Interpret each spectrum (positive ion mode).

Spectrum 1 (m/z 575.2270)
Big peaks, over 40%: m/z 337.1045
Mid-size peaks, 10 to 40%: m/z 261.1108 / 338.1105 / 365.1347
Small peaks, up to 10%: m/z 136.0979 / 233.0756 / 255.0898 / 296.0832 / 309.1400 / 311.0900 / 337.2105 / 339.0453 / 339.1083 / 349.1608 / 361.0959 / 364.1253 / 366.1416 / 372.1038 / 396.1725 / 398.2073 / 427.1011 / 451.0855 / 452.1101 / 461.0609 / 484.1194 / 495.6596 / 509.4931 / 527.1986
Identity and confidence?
Ion C31H36NaO9+, likely [M+Na]+ of C31H36O9; structure open. A better scan would help confirm this. Estimated probability 0.73. Observed at 3.8 min.
Peak assignments: 365.1347 C20H22NaO5+; 337.1045 C18H18NaO5+

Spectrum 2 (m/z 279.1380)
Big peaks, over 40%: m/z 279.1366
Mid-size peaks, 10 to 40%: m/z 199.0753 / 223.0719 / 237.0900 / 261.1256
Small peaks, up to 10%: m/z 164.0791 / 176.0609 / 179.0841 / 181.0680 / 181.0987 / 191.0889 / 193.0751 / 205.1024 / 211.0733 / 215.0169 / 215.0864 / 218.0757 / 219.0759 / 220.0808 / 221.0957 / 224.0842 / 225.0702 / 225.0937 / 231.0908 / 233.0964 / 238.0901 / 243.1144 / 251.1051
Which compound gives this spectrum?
Tentative composition C19H19O2+. Observed at 3.7 min.

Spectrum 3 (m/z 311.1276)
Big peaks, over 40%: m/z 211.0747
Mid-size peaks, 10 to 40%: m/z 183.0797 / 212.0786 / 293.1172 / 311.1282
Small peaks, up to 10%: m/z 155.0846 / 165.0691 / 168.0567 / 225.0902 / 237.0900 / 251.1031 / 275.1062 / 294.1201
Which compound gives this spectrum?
Ion C19H19O4+, likely [M+H]+ of C19H18O4; structure open. Estimated probability 0.76. Observed at 3.7 min.
Possible structures for C19H18O4 [M+H]+ (probability): O=C1CCc2ccc(O)c(c2)-c2cc(ccc2O)CCC(=O)C1 (in silico) (7%); O=C1C=CC(O)Cc2ccc(O)c(c2)-c2cc(ccc2O)CC1 (6%); none of these (87%)
Peak assignments: 311.1282 C19H19O4+ (precursor); 293.1172 C19H17O3+; 225.0902 C15H13O2+; 211.0747 C14H11O2+; 183.0797 C13H11O+; 165.0691 C13H9+

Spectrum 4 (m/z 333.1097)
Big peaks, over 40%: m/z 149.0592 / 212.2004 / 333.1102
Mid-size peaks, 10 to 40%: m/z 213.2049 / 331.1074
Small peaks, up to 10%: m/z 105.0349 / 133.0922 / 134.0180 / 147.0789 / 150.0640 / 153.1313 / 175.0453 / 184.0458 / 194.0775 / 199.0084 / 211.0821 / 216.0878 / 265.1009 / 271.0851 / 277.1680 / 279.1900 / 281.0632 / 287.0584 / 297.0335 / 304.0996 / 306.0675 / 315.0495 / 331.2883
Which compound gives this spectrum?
Ion formula C19H18NaO4+; adduct and structure open. Another ion of the same compound would help confirm this. Observed at 3.8 min.

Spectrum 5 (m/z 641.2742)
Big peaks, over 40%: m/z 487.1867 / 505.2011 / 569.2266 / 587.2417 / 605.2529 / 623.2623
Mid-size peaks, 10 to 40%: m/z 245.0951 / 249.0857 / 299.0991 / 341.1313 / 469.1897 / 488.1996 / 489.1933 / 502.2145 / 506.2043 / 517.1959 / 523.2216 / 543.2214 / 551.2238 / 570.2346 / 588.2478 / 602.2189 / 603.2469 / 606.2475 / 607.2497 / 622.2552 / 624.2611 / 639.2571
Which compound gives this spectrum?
Precursor loses H2O to 623.2623, 2 H2O to 605.2529, 3 H2O to 587.2417. Candidate ion formulas, none certain: C35H41F3N2O4P+, score 0.80; C30H45N2O11S+, score 0.18. If right, neutral C35H40F3N2O4P, [M+H]+. If C35H41F3N2O4P+: fragments: 623.2623 C35H39F3N2O3P+, 607.2497 C34H38F2N2O4P+, 551.2238 C31H34F2N2O3P+, 502.2145 C30H33NO4P+, 488.1996 C29H31NO4P+, 245.0951 C18H13O+. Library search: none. Observed at 3.8 min.

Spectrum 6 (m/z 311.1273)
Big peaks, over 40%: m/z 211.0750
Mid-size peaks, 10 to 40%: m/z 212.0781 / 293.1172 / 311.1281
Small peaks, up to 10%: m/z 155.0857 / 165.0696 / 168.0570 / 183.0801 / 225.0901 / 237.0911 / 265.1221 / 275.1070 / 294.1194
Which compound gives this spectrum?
Ion C19H19O4+, likely [M+H]+ of C19H18O4; structure open. Estimated probability 0.76. Observed at 3.7 min.
Possible structures for C19H18O4 [M+H]+ (probability): O=C1CCc2ccc(O)c(c2)-c2cc(ccc2O)CCC(=O)C1 (in silico) (7%); O=C1C=CC(O)Cc2ccc(O)c(c2)-c2cc(ccc2O)CC1 (6%); none of these (87%)
Peak assignments: 311.1281 C19H19O4+ (precursor); 293.1172 C19H17O3+; 225.0901 C15H13O2+; 211.0750 C14H11O2+; 183.0801 C13H11O+; 165.0696 C13H9+

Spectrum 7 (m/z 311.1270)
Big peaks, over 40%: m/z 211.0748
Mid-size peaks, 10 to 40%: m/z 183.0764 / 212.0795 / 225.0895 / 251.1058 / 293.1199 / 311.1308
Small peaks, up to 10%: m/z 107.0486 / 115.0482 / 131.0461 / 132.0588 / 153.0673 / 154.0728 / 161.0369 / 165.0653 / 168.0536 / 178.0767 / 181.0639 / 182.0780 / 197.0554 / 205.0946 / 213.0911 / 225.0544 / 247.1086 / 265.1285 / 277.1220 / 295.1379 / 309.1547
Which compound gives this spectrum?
Precursor loses C2H4O2 to 251.1058. Candidate ion formulas, none certain: C11H23N2O6S+, score 0.51. If right, neutral C11H22N2O6S, [M+H]+. If C11H23N2O6S+: assigned ions: 251.1058 C9H19N2O4S+, 225.0895 C7H17N2O4S+, 225.0544 C6H13N2O5S+, 211.0748 C6H15N2O4S+, 183.0764 C8H11N2O3+, 181.0639 C5H13N2O3S+, 165.0653 C8H9N2O2+, 107.0486 C7H7O+. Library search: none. Observed at 3.7 min.

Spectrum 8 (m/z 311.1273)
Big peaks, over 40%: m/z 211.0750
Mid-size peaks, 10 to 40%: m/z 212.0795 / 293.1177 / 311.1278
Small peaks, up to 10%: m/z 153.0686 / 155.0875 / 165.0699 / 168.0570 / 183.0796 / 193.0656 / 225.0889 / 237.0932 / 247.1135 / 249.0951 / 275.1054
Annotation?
Ion C19H19O4+, likely [M+H]+ of C19H18O4; structure open. Estimated probability 0.75. Observed at 3.8 min.
Possible structures for C19H18O4 [M+H]+ (probability): O=C1CCc2ccc(O)c(c2)-c2cc(ccc2O)CCC(=O)C1 (in silico) (7%); O=C1C=CC(O)Cc2ccc(O)c(c2)-c2cc(ccc2O)CC1 (6%); none of these (87%)
Peak assignments: 311.1278 C19H19O4+ (precursor); 293.1177 C19H17O3+; 275.1054 C19H15O2+; 211.0750 C14H11O2+; 183.0796 C13H11O+; 165.0699 C13H9+

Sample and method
Organism or sample type: Homo sapiens
Instrument: maXis
Sample metadata: material: feces
Data set: Danone fermentation study
Repository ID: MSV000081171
